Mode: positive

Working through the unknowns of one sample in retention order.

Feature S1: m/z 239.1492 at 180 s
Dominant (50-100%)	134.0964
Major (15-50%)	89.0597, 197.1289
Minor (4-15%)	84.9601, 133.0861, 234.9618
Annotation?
The ion is C10H23O6+. Much of the strong signal is not assigned to this ion.

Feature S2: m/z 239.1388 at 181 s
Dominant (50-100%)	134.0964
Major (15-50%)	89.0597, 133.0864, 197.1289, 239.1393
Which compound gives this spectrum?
Ion formula probably C12H19N2O3+.
Possible structures for C12H18N2O3 [M+H]+ (probability): 17% CC(=O)NC(CCCCn1cccc1)C(=O)O (in silico); 83% other

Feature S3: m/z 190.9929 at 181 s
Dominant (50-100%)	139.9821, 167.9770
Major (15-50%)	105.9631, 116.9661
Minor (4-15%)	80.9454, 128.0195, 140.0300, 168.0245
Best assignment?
Likely inorganic or metal-containing ion.

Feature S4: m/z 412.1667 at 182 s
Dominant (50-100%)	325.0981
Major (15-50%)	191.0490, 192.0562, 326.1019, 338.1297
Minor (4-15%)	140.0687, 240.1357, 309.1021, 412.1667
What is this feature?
Tentative formulas, best first: C20H27N3NaO3S+ (74% of fragment height).

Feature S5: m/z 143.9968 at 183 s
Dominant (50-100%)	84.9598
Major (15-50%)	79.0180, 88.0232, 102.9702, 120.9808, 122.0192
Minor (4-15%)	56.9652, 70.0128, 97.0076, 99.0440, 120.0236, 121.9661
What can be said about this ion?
Likely inorganic or metal-containing ion. This scan alone may not settle the call.

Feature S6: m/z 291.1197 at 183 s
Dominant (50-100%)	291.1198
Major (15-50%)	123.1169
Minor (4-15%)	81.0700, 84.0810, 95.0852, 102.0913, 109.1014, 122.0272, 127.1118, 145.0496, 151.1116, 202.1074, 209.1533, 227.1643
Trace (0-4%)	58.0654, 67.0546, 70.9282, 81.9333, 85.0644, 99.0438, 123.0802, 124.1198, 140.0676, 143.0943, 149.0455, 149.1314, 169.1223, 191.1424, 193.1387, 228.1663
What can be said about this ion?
Low-mass fragments fit 123.1169 C9H15+, 109.1014 C8H13+, 81.0700 C6H9+.

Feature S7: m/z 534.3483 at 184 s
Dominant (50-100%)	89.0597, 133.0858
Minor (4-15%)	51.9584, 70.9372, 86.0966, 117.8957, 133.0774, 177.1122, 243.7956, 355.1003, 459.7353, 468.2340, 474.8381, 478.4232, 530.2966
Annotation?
Likely formula C23H48O12 ([M+NH4]+, ion C23H52NO12+). This scan alone may not settle the call.
Possible structures for C23H48O12 [M+NH4]+ (probability): 27% CC(O)COCCOCCOCCOCCOCCOCCOCCOCCOCCOCCO; 25% COCCOCCOCCOCCOCCOCCOCCOCCOCCOCCOCCO; 10% OCCCOCCOCCOCCOCCOCCOCCOCCOCCOCCOCCO; 3% CC(CO)OCCOCCOCCOCCOCCOCCOCCOCCOCCOCCO (in silico); 35% other

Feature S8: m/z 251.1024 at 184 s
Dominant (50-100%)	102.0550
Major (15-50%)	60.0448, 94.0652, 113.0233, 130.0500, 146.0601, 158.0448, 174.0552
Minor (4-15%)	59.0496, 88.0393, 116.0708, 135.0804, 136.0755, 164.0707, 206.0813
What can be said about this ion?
[M+H]+ of C12H14N2O4; a weak lead is methyl 4-(2-aminophenyl)-2-formamido-4-oxobutanoate, COC(=O)C(CC(=O)c1ccccc1N)NC=O or something close to it.
Possible structures for C12H14N2O4 [M+H]+ (probability): 34% methyl 4-(2-aminophenyl)-2-formamido-4-oxobutanoate, COC(=O)C(CC(=O)c1ccccc1N)NC=O; 66% other

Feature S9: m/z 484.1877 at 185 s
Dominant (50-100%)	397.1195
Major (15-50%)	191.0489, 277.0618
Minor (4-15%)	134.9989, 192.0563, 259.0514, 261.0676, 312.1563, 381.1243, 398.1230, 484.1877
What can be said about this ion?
Tentative formulas, best first: C26H31NO6P+ (88% of fragment height).

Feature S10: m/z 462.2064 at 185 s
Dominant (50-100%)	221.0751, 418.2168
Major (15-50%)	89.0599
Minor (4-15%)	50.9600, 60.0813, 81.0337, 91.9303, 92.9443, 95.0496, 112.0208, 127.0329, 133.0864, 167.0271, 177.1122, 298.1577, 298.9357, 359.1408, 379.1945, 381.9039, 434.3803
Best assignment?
Precursor loses CO2 to 418.2168. Low-mass fragments fit 89.0599 C4H9O2+, 81.0337 C5H5O+, 60.0813 C3H10N+. Possible markers: 89.0599 (polyethylene glycol unit).

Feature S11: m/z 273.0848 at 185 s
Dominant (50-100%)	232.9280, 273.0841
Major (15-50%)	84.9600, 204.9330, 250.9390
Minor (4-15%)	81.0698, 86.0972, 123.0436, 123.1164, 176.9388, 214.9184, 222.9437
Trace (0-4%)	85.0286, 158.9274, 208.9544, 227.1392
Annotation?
The ion is C12H14N2NaO4+. This ion alone may not settle the call. Much of the strong signal is not assigned to this ion.

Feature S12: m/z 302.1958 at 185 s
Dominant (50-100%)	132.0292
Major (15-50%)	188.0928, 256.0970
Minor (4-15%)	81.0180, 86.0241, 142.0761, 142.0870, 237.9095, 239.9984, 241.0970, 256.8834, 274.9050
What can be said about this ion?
Ion formula probably C15H28NO5+. This ion alone may not settle the call.

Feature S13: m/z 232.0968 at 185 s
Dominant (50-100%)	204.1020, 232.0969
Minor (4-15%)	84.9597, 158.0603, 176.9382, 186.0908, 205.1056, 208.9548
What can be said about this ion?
Ion formula probably C13H14NO3+.

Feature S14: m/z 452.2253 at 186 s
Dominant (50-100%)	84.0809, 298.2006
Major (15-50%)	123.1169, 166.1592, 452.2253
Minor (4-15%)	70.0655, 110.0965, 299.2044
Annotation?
Tentatively COC(=O)CCC(=O)OCCN1C(C)(C)CC(OC(=O)CCC(=O)OC)CC1(C)C (C21H35NO8, [M+Na]+).
Possible structures for C21H35NO8 [M+Na]+ (probability): 52% COC(=O)CCC(=O)OCCN1C(C)(C)CC(OC(=O)CCC(=O)OC)CC1(C)C; 48% other

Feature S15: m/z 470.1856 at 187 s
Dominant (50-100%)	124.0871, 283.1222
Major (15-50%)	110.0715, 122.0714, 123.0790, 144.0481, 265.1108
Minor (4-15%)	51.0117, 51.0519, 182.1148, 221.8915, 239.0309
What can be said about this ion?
Low-mass fragments fit 124.0871 C6H10N3+, 122.0714 C6H8N3+, 110.0715 C5H8N3+. Possible markers: 110.0715 (histidine immonium).

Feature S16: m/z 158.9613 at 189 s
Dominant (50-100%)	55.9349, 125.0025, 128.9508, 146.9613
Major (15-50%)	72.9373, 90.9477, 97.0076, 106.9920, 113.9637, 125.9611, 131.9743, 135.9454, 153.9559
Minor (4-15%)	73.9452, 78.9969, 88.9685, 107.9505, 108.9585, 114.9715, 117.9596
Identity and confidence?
Likely inorganic or metal-containing ion.
